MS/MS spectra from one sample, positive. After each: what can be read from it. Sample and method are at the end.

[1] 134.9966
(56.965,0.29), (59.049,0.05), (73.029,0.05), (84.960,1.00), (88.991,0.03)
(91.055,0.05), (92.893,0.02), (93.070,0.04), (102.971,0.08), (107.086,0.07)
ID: Probably not a sample metabolite as such: calcium adduct ion, CaC2H7O4+. The spectrum may be mixed. It comes off at 288 s. CE 35.

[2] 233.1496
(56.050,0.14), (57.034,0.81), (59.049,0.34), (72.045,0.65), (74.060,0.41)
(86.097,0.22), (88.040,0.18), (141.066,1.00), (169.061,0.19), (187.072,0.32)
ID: Ion C10H21N2O4+, likely [M+H]+ of C10H20N2O4; structure open. Class: Carboxylic acids and derivatives. The spectrum may be mixed. It comes off at 289 s. CE 35.
Annotated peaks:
56.050: C3H6N+
57.034: C3H5O+
59.049: C3H7O+
72.045: C3H6NO+
74.060: C3H8NO+
86.097: C5H12N+
88.040: C3H6NO2+

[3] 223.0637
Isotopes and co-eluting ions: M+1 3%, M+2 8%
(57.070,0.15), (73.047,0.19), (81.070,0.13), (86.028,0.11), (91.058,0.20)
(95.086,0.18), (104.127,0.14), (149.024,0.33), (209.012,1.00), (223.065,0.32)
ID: Likely metal adduct ion. It comes off at 289 s. CE 35.

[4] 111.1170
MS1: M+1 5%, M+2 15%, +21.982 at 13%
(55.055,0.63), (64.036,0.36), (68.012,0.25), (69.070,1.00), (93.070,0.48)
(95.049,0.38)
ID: Ion formula C8H15+; adduct and structure open. A better scan would help confirm this. It comes off at 289 s. CE 35.
Annotated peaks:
55.055: C4H7+ (C4H8 lost)
69.070: C5H9+ (C3H6 lost)

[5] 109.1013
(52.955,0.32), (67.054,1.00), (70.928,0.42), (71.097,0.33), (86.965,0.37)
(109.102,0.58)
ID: Tentative composition C8H13+. May be an in-source fragment. It comes off at 289 s. CE 35.

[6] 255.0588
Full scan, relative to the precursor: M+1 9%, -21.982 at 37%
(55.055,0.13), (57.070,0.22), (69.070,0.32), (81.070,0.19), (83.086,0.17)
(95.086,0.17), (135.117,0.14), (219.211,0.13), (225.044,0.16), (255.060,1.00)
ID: [M+Na]+ of C8H12N2O6; best candidate, uncertain: CC(NC(=O)C(=O)NC(C)C(=O)O)C(=O)O. This ion alone may not settle the call. It comes off at 290 s. CE 35.
Annotated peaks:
55.055: C4H7+
57.070: C4H9+
69.070: C5H9+
81.070: C6H9+
83.086: C6H11+
95.086: C7H11+
255.060: C8H12N2NaO6+ (precursor)

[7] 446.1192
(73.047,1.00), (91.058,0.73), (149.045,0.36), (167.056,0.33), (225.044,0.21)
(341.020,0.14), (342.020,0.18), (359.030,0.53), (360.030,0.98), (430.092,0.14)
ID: Likely siloxane background ion. It comes off at 290 s. CE 35.

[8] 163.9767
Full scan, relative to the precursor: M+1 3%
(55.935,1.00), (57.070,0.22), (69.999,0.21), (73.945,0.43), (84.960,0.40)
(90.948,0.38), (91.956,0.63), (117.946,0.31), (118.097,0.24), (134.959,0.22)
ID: Likely inorganic or metal-containing ion. It comes off at 291 s. CE 35.

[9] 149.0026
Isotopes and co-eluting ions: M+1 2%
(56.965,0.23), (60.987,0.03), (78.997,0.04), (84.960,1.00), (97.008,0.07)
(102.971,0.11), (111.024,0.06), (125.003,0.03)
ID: Probably not a sample metabolite as such: calcium adduct ion, CaC5H5N2O+. It comes off at 291 s. CE 35.

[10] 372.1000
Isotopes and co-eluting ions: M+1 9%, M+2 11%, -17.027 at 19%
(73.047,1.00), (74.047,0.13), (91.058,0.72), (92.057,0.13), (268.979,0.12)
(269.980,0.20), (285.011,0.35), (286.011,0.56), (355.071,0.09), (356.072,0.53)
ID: No confident match or formula. It comes off at 291 s. CE 35.

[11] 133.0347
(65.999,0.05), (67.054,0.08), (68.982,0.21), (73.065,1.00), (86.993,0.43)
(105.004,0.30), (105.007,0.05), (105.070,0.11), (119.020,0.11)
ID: Probably not a sample metabolite as such: magnesium adduct ion, MgC3H9O4+. The spectrum may be mixed. It comes off at 291 s. CE 35.

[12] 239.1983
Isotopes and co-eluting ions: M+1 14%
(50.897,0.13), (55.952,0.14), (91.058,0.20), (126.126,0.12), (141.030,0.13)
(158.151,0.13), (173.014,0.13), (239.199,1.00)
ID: Likely siloxane background ion. A better scan would help confirm this. It comes off at 291 s. CE 35.

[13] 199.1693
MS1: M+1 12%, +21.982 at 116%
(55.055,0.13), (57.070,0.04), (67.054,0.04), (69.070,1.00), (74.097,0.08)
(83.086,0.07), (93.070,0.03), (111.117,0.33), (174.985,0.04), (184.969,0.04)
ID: Ion C12H23O2+, likely [M+H]+ of C12H22O2; structure open. It comes off at 292 s. CE 35.
Annotated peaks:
55.055: C4H7+
57.070: C4H9+
67.054: C5H7+
69.070: C5H9+
83.086: C6H11+
111.117: C8H15+ (C4H8O2 lost)

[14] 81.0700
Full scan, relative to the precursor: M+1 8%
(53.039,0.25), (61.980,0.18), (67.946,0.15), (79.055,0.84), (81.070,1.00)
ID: Tentative composition C6H9+. May be an in-source fragment. It comes off at 292 s. CE 35.

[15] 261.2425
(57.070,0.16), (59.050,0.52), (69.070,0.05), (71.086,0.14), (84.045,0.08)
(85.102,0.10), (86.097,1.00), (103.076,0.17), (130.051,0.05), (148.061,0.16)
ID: Low-mass fragments fit 103.076 C5H11O2+, 85.102 C6H13+, 71.086 C5H11+, 59.050 C3H7O+, 57.070 C4H9+. The spectrum may be mixed. It comes off at 292 s. CE 35.

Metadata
Organism: Vibrio cholerae
Instrument: Thermo Fusion Orbitrap
Sample metadata: material: bacterial cells; strain: N16961 background; method: rp pos; factor: mutanat; sample source: Bacterial origin
Title: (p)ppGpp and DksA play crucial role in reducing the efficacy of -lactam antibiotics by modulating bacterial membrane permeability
